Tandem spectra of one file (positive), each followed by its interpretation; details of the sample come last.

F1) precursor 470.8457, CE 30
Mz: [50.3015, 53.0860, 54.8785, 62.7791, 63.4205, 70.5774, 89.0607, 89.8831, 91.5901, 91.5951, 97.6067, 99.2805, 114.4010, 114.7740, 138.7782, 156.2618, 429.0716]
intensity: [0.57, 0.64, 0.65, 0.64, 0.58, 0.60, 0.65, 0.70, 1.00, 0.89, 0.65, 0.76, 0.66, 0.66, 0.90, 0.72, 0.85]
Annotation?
Reads as inorganic or metal-containing ion. This scan alone may not settle the call. Estimated probability 0.78. Retention time: 40.1 min.

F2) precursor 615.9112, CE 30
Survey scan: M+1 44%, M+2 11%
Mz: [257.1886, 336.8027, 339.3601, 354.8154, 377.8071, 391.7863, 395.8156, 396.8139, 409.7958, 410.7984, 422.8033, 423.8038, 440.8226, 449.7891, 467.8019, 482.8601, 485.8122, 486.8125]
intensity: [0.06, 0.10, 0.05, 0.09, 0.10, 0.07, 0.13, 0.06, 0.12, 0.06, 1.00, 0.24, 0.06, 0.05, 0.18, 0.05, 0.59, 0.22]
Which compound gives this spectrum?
Reads as inorganic or metal-containing ion. Estimated probability 0.80. Retention time: 40.0 min.

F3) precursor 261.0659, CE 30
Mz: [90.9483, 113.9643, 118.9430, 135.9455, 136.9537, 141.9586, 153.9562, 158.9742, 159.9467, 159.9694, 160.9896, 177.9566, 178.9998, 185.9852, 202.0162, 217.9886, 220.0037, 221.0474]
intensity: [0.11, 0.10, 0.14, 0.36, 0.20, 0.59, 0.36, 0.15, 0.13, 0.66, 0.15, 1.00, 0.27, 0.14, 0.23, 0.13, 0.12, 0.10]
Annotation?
Reads as iron adduct ion (FeC9H19NO4+). This scan alone may not settle the call. Estimated probability 0.82. Retention time: 40.1 min.

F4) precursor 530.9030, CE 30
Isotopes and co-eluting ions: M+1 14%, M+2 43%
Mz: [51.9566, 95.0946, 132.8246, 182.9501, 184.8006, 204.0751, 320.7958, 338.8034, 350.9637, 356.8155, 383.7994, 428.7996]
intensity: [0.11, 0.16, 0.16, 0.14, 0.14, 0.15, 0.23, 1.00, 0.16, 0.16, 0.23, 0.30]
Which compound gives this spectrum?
Reads as inorganic or metal-containing ion. Estimated probability 0.65. Retention time: 39.9 min.

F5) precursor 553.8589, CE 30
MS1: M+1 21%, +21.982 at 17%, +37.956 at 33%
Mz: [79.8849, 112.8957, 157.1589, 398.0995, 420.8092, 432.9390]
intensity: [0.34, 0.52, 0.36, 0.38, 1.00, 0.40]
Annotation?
Reads as inorganic or metal-containing ion. Estimated probability 0.65. Retention time: 40.0 min.

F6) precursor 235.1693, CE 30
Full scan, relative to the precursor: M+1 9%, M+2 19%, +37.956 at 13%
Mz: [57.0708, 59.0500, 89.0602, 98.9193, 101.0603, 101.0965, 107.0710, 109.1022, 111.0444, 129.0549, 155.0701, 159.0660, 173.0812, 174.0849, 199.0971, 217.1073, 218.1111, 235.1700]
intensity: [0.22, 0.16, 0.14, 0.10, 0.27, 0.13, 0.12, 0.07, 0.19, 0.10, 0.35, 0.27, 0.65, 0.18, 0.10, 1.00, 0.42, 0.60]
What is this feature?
Ion formula probably C15H23O2+. The call may need more than this one scan. Some main peaks are unassigned, so the spectrum may be mixed. Retention time: 40.3 min.

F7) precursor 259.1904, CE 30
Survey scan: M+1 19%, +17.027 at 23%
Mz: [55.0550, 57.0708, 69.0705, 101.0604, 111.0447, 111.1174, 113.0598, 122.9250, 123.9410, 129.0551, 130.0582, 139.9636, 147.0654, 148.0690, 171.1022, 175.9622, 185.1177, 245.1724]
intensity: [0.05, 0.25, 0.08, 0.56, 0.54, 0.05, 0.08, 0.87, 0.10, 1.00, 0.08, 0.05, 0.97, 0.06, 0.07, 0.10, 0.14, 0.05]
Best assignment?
Likely formula C14H26O4 ([M+H]+, ion C14H27O4+). Estimated probability 0.96. Retention time: 40.3 min.
Chance of each structure for C14H26O4 [M+H]+: dibutyladipate, CCCCOC(=O)CCCCC(=O)OCCCC, p=0.30; Diisobutyl adipate, CC(C)COC(=O)CCCCC(=O)OCC(C)C, p=0.19; something else, p=0.51
Peak assignments: 185.1177: C10H17O3+; 171.1022: C9H15O3+; 147.0654: C6H11O4+; 129.0551: C6H9O3+; 113.0598: C6H9O2+; 111.1174: C8H15+; 111.0447: C6H7O2+; 101.0604: C5H9O2+; 69.0705: C5H9+; 57.0708: C4H9+; 55.0550: C4H7+

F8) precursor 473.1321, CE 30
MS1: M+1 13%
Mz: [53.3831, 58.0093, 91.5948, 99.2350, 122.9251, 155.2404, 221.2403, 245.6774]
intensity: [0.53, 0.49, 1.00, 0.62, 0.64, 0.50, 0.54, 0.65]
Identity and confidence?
Ion formula C21H26KN2O8+; adduct and structure open. Another ion of the same compound would help confirm this. Some main peaks are unassigned, so the spectrum may be mixed. Retention time: 40.1 min.

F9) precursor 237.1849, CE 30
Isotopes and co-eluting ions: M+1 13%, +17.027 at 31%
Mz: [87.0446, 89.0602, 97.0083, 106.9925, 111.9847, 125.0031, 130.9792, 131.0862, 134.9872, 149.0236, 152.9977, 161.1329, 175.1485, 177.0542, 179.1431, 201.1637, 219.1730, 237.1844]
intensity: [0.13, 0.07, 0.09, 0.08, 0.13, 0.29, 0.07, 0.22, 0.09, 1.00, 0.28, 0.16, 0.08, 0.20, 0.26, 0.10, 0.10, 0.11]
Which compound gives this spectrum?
Likely formula C15H24O2 ([M+H]+, ion C15H25O2+). Some main peaks are unassigned, so the spectrum may be mixed. Retention time: 40.1 min.

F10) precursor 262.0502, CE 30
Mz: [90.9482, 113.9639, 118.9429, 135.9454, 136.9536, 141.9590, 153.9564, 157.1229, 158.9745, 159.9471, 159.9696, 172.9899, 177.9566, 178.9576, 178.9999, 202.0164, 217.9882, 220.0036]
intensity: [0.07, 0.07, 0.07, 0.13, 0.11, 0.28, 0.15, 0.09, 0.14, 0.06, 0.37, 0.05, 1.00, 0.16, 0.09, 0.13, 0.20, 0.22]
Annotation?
Reads as iron adduct ion (FeC9H18O5+). Estimated probability 0.86. Retention time: 39.9 min.

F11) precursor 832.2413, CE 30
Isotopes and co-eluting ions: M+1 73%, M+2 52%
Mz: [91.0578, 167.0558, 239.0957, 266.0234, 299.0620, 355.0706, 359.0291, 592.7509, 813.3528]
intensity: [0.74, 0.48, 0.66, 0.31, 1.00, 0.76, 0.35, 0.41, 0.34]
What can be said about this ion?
Reads as siloxane background ion. Estimated probability 0.95. Retention time: 39.9 min.

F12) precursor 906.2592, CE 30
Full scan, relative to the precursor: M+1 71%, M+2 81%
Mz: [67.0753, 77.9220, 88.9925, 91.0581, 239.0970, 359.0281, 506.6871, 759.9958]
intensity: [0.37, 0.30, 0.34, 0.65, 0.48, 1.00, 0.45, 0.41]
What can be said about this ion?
Reads as siloxane background ion. This scan alone may not settle the call. Estimated probability 0.93. Retention time: 40.2 min.

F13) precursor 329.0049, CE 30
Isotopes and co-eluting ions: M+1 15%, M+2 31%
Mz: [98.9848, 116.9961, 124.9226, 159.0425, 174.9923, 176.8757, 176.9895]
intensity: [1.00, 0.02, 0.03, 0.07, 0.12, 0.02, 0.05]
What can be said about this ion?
Candidate ion formulas, none certain: C6H11N4O8P2+ (65% of fragment height). Retention time: 40.4 min.

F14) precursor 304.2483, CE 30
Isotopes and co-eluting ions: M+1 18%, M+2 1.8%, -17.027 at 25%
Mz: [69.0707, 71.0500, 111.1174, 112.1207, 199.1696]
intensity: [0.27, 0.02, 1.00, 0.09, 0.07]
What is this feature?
[M+NH4]+ of C16H30O4, probably 2,2,4-Trimethyl-1,3-pentadienol diisobutyrate, CC(C)C(=O)OCC(C)(C)C(OC(=O)C(C)C)C(C)C. Class: Carboxylic acids and derivatives. Estimated probability 0.87. Retention time: 40.2 min.
Chance of each structure for C16H30O4 [M+NH4]+: 2,2,4-Trimethyl-1,3-pentadienol diisobutyrate, CC(C)C(=O)OCC(C)(C)C(OC(=O)C(C)C)C(C)C, p=0.87; (3-butanoyloxy-2,2,4-trimethylpentyl) butanoate, CCCC(=O)OCC(C)(C)C(OC(=O)CCC)C(C)C, p=0.04; something else, p=0.09
Peak assignments: 199.1696: C12H23O2+; 111.1174: C8H15+; 69.0707: C5H9+

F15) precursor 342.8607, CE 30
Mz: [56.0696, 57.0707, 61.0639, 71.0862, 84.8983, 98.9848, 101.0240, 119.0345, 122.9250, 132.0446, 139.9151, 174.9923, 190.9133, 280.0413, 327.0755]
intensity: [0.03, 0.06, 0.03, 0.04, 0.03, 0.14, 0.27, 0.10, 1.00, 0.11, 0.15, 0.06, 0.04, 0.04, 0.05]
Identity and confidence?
No annotation. Retention time: 40.2 min.

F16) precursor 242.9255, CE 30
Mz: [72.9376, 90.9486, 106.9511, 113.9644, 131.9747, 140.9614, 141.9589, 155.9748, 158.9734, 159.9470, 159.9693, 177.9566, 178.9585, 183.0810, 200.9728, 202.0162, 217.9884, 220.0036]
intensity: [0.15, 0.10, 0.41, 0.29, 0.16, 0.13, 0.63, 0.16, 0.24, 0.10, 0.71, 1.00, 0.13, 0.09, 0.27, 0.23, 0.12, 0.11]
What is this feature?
Reads as inorganic or metal-containing ion. Estimated probability 0.80. Retention time: 39.9 min.

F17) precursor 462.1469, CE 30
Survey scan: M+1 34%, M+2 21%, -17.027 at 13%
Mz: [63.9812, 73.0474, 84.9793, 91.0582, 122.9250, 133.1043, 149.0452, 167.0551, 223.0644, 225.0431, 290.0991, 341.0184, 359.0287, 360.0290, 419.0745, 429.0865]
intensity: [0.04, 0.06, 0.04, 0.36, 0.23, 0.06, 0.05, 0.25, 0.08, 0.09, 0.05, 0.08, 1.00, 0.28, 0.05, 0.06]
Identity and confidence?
Reads as siloxane background ion. Estimated probability 0.95. Retention time: 40.2 min.

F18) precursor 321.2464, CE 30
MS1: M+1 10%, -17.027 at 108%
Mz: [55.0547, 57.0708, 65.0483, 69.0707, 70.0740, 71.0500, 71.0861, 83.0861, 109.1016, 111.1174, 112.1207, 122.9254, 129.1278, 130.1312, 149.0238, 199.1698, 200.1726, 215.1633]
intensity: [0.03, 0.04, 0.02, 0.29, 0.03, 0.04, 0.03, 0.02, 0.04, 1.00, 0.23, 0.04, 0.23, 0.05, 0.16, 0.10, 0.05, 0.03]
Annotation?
Likely formula C16H30O5 ([M+NH4]+, ion C16H34NO5+). The selected precursor is its M+1 isotope peak. Estimated probability 0.89. Retention time: 40.3 min.

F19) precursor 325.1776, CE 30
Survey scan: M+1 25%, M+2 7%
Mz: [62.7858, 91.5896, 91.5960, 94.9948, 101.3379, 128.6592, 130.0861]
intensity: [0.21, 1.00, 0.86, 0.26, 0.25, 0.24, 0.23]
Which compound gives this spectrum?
Ion formula C16H30KO4+; adduct and structure open. Another ion of the same compound would help confirm this. Some main peaks are unassigned, so the spectrum may be mixed. Retention time: 39.9 min.

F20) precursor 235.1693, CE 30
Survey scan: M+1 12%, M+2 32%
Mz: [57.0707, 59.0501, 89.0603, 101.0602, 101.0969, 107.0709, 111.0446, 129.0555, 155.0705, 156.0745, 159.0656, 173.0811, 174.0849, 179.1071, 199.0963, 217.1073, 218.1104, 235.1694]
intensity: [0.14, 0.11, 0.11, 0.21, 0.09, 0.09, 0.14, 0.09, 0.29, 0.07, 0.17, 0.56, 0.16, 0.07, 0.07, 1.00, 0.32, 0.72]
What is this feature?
Ion formula C15H23O2+; adduct and structure open. Another ion of the same compound would help confirm this. Some main peaks are unassigned, so the spectrum may be mixed. Retention time: 39.9 min.

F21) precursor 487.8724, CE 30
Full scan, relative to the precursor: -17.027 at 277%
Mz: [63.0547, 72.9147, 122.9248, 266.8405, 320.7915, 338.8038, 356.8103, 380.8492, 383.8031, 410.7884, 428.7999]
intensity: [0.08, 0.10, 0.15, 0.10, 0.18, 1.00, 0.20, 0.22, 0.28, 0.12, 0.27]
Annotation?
Reads as inorganic or metal-containing ion. Estimated probability 0.80. Retention time: 40.0 min.

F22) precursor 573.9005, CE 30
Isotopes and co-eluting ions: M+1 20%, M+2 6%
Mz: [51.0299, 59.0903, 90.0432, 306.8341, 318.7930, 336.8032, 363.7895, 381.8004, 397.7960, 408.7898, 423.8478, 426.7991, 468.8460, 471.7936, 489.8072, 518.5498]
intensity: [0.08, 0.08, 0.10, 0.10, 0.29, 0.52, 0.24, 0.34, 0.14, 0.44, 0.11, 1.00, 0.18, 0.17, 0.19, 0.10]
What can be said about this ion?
Reads as inorganic or metal-containing ion. Estimated probability 0.80. Retention time: 40.2 min.

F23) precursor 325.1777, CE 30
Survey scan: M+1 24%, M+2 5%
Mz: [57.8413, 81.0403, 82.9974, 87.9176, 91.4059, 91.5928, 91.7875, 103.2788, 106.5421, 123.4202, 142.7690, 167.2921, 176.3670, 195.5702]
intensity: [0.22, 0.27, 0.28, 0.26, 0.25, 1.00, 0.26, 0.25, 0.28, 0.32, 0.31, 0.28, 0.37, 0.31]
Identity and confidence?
Ion formula C16H30KO4+; adduct and structure open. Another ion of the same compound would help confirm this. Some main peaks are unassigned, so the spectrum may be mixed. Retention time: 40.2 min.

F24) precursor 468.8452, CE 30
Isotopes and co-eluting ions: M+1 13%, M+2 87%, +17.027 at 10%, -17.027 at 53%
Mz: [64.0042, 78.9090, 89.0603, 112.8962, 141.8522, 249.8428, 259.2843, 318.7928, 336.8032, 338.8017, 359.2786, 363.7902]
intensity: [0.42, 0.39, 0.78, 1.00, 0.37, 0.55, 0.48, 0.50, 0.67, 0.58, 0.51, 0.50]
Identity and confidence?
Reads as inorganic or metal-containing ion. Estimated probability 0.65. Retention time: 40.3 min.

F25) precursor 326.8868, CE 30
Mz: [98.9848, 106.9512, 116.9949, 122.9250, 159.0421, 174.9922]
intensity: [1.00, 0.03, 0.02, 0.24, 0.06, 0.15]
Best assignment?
Reads as inorganic or metal-containing ion. Estimated probability 0.80. The spectrum may be mixed. Retention time: 40.2 min.

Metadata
Source given for the study: Reticulitermes speratus
Acquired on: Q Exactive
Run details: isolate: QF_MT548; tissue: Queen food; organism: Reticulitermes speratus
Repository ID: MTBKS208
